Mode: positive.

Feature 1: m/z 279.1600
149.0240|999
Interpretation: Ion C16H23O4+, likely [M+H]+ of C16H22O4; structure open. Confidence 0.86. RT = 1878 s.
Peak assignments: 149.0240: C8H5O3+
Structure candidates for C16H22O4 [M+H]+, most likely first: 35% Dibutyl phthalate, CCCCOC(=O)c1ccccc1C(=O)OCCCC; 6% Diisobutyl phthalate, CC(C)COC(=O)c1ccccc1C(=O)OCC(C)C; 6% Octyl hydrogen phthalate, CCCCCCCCOC(=O)c1ccccc1C(=O)O; 53% other

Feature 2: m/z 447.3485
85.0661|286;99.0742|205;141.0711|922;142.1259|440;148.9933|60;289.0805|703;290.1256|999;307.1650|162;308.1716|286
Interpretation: Ion formula probably C28H47O4+. Much of the strong signal is not assigned to this ion. RT = 1915 s

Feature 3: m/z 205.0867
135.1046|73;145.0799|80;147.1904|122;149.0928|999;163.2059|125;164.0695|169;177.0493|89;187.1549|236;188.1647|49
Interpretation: Ion formula C12H13O3+; adduct and structure open. This scan alone may not settle the call. Much of the strong signal is not assigned to this ion. RT = 1953 s

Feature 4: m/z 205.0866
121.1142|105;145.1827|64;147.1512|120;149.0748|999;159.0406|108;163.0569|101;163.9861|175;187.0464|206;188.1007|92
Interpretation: Ion formula probably C12H13O3+. This scan alone may not settle the call. Much of the strong signal is not assigned to this ion. RT = 1838 s

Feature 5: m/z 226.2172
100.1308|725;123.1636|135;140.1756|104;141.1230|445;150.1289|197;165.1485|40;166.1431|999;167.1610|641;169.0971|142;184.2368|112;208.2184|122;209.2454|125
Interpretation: Ion formula probably C14H28NO+. This scan alone may not settle the call. RT = 1845 s

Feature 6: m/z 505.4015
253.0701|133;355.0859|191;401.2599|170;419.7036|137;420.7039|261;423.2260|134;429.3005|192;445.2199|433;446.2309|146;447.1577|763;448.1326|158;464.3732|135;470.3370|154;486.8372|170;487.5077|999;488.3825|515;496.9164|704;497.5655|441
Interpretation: Ion formula probably C30H53N2O4+. This scan alone may not settle the call. RT = 1902 s

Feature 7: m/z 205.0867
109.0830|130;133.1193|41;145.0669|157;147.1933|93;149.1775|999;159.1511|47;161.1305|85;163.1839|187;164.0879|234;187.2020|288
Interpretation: Ion formula probably C12H13O3+. This scan alone may not settle the call. Much of the strong signal is not assigned to this ion. RT = 1906 s

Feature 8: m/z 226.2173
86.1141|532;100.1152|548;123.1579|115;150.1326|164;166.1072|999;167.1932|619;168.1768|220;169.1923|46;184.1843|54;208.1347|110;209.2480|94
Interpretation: Ion formula probably C14H28NO+. This scan alone may not settle the call. RT = 1904 s

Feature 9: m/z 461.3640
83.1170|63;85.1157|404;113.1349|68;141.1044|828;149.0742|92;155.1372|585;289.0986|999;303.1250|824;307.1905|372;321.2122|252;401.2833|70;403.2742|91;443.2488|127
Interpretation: Ion formula probably C29H49O4+. This scan alone may not settle the call. Much of the strong signal is not assigned to this ion. RT = 1945 s

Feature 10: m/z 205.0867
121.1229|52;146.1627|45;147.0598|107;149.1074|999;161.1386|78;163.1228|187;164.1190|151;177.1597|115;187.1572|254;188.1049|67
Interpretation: Ion formula probably C12H13O3+. This scan alone may not settle the call. Much of the strong signal is not assigned to this ion. RT = 1929 s

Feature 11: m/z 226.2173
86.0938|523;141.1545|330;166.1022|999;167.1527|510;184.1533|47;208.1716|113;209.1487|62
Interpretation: Ion formula probably C14H28NO+. This scan alone may not settle the call. RT = 1973 s

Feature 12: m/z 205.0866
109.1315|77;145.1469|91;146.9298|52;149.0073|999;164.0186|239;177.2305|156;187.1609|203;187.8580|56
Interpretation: Ion formula probably C12H13O3+. This scan alone may not settle the call. Much of the strong signal is not assigned to this ion. RT = 1860 s

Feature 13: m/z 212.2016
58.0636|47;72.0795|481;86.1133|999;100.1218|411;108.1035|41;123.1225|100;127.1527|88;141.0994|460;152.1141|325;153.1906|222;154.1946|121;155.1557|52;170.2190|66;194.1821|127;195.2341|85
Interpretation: Ion formula probably C13H26NO+. This scan alone may not settle the call. RT = 1886 s

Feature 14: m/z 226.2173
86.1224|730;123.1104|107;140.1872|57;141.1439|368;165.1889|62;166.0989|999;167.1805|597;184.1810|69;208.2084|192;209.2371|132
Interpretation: Ion formula probably C14H28NO+. This scan alone may not settle the call. RT = 1822 s

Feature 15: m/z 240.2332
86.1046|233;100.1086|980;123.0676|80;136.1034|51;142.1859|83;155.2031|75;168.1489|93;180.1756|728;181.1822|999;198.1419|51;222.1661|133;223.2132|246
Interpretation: Ion formula probably C15H30NO+. This scan alone may not settle the call. RT = 1968 s

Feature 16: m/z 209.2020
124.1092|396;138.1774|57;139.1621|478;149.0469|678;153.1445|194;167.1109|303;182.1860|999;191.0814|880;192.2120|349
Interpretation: Ion formula probably C13H25N2+. This scan alone may not settle the call. RT = 1913 s

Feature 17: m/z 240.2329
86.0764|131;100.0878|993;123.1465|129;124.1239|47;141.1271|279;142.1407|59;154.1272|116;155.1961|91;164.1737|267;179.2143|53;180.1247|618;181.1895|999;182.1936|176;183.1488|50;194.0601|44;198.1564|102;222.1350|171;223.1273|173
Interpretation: Ion formula probably C15H30NO+. This scan alone may not settle the call. RT = 1887 s

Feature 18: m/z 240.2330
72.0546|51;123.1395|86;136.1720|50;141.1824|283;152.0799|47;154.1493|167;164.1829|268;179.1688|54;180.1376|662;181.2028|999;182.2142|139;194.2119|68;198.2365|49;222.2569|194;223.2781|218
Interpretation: Ion formula probably C15H30NO+. This scan alone may not settle the call. RT = 1853 s

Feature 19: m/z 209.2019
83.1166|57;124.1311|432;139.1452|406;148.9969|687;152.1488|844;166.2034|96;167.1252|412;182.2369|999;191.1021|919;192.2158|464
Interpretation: Likely siloxane background ion. This scan alone may not settle the call. Confidence 0.93. RT = 1833 s

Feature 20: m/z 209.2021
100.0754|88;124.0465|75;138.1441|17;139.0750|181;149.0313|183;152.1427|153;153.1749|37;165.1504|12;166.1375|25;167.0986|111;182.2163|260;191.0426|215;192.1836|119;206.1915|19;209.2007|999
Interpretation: Likely siloxane background ion. This scan alone may not settle the call. Confidence 0.93. RT = 1959 s

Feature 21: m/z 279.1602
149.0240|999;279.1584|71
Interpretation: Ion C16H23O4+, likely [M+H]+ of C16H22O4; structure open. Confidence 0.89. RT = 1958 s.
Peak assignments: 149.0240: C8H5O3+; 279.1584: C16H23O4+ (precursor)
Structure candidates for C16H22O4 [M+H]+, most likely first: 35% Dibutyl phthalate, CCCCOC(=O)c1ccccc1C(=O)OCCCC; 7% Diisobutyl phthalate, CC(C)COC(=O)c1ccccc1C(=O)OCC(C)C; 6% Octyl hydrogen phthalate, CCCCCCCCOC(=O)c1ccccc1C(=O)O; 52% other

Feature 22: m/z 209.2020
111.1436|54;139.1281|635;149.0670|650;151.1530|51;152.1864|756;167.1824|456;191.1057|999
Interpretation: Likely siloxane background ion. This scan alone may not settle the call. Confidence 0.93. RT = 1867 s

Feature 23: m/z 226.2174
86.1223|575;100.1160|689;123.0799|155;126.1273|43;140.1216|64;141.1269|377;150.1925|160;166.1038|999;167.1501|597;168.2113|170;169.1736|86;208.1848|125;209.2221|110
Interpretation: Ion formula probably C14H28NO+. This scan alone may not settle the call. RT = 1939 s

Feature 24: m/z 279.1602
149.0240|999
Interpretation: Ion C16H23O4+, likely [M+H]+ of C16H22O4; structure open. Class: Benzene and substituted derivatives. Confidence 0.80. RT = 1912 s.
Peak assignments: 149.0240: C8H5O3+
Structure candidates for C16H22O4 [M+H]+, most likely first: 35% Dibutyl phthalate, CCCCOC(=O)c1ccccc1C(=O)OCCCC; 8% Diisobutyl phthalate, CC(C)COC(=O)c1ccccc1C(=O)OCC(C)C; 6% Octyl hydrogen phthalate, CCCCCCCCOC(=O)c1ccccc1C(=O)O; 51% other

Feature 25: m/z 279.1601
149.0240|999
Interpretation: Ion C16H23O4+, likely [M+H]+ of C16H22O4; structure open. Confidence 0.78. RT = 1935 s.
Peak assignments: 149.0240: C8H5O3+
Structure candidates for C16H22O4 [M+H]+, most likely first: 30% Dibutyl phthalate, CCCCOC(=O)c1ccccc1C(=O)OCCCC; 7% Diisobutyl phthalate, CC(C)COC(=O)c1ccccc1C(=O)OCC(C)C; 6% Octyl hydrogen phthalate, CCCCCCCCOC(=O)c1ccccc1C(=O)O; 57% other

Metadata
Acquired on: LTQ Velos ETD
Run type: pooled QC
Method: LC-MS/MS lipidomics, positive mode
Dataset: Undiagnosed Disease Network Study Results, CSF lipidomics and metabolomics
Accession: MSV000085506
